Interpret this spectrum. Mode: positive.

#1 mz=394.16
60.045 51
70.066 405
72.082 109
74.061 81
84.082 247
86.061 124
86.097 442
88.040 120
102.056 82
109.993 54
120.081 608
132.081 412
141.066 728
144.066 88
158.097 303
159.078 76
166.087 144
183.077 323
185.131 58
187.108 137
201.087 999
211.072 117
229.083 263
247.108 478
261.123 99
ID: Fragments with one fitting formula: 102.056 C4H8NO2+, 88.040 C3H6NO2+, 86.097 C5H12N+, 86.061 C4H8NO+, 84.082 C5H10N+, 74.061 C3H8NO+, 72.082 C4H10N+, 70.066 C4H8N+, 60.045 C2H6NO+. Often a marker: 86.097 (leucine or isoleucine immonium), 84.082 (lysine or pipecolate immonium), 70.066 (proline immonium); isomers are possible. It comes off at 637 s.

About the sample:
Sample origin: Streptomyces coelicolor
MS platform: Diones UltiMate 3000
Preparation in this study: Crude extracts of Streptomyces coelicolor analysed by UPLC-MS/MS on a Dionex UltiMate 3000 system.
Data set: Streptomyces data August 2019
Keywords: Streptomyces
